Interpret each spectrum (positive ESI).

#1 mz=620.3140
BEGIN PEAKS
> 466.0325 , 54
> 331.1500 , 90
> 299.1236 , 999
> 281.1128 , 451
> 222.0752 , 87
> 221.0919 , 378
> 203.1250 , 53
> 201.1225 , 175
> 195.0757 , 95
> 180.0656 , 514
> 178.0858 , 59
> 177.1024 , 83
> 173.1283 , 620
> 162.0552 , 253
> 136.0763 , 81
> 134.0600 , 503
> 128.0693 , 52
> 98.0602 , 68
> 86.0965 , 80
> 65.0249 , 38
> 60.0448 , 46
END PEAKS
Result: Fragments with one fitting formula: 173.1283 C8H17N2O2+, 136.0763 C8H10NO+, 98.0602 C5H8NO+, 86.0965 C5H12N+. No formula scored well. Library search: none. Eluted at 1.0 min.

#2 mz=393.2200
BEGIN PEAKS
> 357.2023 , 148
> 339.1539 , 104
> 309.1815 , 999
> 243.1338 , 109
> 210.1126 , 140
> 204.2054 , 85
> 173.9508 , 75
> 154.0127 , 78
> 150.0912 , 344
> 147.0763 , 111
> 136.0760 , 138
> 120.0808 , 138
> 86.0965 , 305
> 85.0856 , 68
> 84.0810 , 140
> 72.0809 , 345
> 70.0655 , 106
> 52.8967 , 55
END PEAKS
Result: Fragments with one fitting formula: 150.0912 C9H12NO+, 147.0763 C5H11N2O3+, 136.0760 C8H10NO+, 120.0808 C8H10N+, 86.0965 C5H12N+, 84.0810 C5H10N+, 72.0809 C4H10N+, 70.0655 C4H8N+. Commonly read as 86.0965 (leucine or isoleucine immonium), though other structures fit. No formula scored well. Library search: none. Eluted at 0.9 min.

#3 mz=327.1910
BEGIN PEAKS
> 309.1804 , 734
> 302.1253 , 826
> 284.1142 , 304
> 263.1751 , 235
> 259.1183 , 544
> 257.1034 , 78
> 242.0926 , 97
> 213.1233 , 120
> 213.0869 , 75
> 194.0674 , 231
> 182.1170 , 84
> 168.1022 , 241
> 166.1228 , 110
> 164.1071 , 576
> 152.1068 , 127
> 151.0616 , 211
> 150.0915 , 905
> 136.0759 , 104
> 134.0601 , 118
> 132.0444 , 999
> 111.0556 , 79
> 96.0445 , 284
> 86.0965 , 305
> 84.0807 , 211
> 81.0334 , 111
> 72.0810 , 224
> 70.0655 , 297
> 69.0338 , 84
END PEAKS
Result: Ion formula probably C16H27N2O5+. (p = 0.77). Eluted at 1.0 min.
Peaks:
  69.0338 C4H5O+
  70.0655 C4H8N+
  72.0810 C4H10N+
  81.0334 C5H5O+
  84.0807 C5H10N+
  86.0965 C5H12N+
  96.0445 C5H6NO+
  111.0556 C5H7N2O+
  132.0444 C8H6NO+
  134.0601 C8H8NO+
  136.0759 C8H10NO+
  150.0915 C9H12NO+
  152.1068 C9H14NO+
  164.1071 C10H14NO+
  166.1228 C10H16NO+
  168.1022 C9H14NO2+
  182.1170 C10H16NO2+
  213.0869 C9H13N2O4+
  213.1233 C10H17N2O3+
  263.1751 C15H23N2O2+ (CH2O2 + H2O lost)
  309.1804 C16H25N2O4+ (H2O lost)

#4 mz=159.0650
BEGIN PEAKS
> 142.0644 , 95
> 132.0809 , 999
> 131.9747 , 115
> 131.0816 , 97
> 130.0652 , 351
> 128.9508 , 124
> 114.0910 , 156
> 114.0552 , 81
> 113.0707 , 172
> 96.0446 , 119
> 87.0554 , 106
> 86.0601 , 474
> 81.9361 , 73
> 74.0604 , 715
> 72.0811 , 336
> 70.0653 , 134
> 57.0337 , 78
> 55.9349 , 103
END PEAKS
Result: Fragments with one fitting formula: 114.0552 C5H8NO2+, 113.0707 C5H9N2O+, 96.0446 C5H6NO+, 87.0554 C3H7N2O+, 86.0601 C4H8NO+, 57.0337 C3H5O+. No formula scored well. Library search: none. Eluted at 1.1 min.

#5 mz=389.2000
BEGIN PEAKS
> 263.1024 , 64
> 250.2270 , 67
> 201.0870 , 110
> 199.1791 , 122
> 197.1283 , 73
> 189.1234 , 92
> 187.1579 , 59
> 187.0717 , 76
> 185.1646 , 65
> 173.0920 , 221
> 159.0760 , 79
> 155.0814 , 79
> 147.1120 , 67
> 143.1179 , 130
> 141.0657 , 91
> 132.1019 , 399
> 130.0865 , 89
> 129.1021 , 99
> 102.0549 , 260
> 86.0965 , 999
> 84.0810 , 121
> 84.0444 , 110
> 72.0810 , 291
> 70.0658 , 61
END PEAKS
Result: Fragments with one fitting formula: 173.0920 C7H13N2O3+, 159.0760 C6H11N2O3+, 155.0814 C7H11N2O2+, 143.1179 C7H15N2O+, 141.0657 C6H9N2O2+, 132.1019 C6H14NO2+, 130.0865 C6H12NO2+, 129.1021 C6H13N2O+, 102.0549 C4H8NO2+, 86.0965 C5H12N+, 84.0810 C5H10N+, 84.0444 C4H6NO+, 72.0810 C4H10N+. Commonly read as 86.0965 (leucine or isoleucine immonium), though other structures fit. No formula scored well. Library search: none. Eluted at 1.1 min.

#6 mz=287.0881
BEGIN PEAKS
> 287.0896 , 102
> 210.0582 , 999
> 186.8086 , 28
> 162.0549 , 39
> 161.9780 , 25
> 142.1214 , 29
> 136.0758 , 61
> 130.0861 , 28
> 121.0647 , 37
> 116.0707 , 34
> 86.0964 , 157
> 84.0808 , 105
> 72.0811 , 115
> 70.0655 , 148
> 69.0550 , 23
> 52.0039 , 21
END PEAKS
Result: Candidate ion formulas, none certain: C12H19N2O2S2+ (81% of fragment height). Top candidate: [M+H]+ of C12H18N2O2S2. If C12H19N2O2S2+: fragment formulas: 210.0582 C10H12NO2S+, 136.0758 C8H10NO+, 86.0964 C5H12N+, 84.0808 C5H10N+, 72.0811 C4H10N+, 70.0655 C4H8N+. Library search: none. Eluted at 1.1 min.

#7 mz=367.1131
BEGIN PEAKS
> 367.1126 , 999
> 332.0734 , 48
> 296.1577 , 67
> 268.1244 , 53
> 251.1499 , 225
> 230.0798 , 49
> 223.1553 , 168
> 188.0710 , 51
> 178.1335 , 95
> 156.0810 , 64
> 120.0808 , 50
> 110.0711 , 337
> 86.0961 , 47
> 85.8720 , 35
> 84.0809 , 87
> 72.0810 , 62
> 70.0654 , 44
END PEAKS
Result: Fragments with one fitting formula: 156.0810 C11H10N+, 120.0808 C8H10N+, 110.0711 C5H8N3+, 86.0961 C5H12N+, 84.0809 C5H10N+, 72.0810 C4H10N+, 70.0654 C4H8N+. Commonly read as 110.0711 (histidine immonium), 84.0809 (lysine or pipecolate immonium), though other structures fit. No formula scored well. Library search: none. Eluted at 0.9 min.

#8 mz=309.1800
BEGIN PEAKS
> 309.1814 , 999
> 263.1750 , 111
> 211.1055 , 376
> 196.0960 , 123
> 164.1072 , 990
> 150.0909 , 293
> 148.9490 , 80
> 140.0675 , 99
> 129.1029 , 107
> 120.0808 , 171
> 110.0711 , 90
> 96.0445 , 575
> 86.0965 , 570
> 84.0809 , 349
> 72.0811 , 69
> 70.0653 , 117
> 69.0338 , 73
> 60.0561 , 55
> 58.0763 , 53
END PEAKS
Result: Ion formula probably C16H25N2O4+. (p = 0.76). Eluted at 0.9 min.
Peaks:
  69.0338 C4H5O+
  70.0653 C4H8N+
  72.0811 C4H10N+
  84.0809 C5H10N+
  86.0965 C5H12N+
  96.0445 C5H6NO+
  120.0808 C8H10N+
  129.1029 C6H13N2O+
  150.0909 C9H12NO+
  164.1072 C10H14NO+
  196.0960 C10H14NO3+
  263.1750 C15H23N2O2+ (CH2O2 lost)
  309.1814 precursor

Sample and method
Source: Mus musculus
Instrument: Q Exactive
Study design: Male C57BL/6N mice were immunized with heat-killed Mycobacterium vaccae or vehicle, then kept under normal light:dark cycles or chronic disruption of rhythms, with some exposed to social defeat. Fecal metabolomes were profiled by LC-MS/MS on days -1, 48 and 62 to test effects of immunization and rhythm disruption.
Latitude and longitude as deposited: 40.10 N, 107.25 W
Social defeat: SHC
Strain: C57BL/6N
Treatment: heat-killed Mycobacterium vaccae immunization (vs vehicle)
Material: feces
Setting: normal light:dark cycle
Time: day 48
Method: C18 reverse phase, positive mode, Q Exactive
Study: ONR Primary - Stool
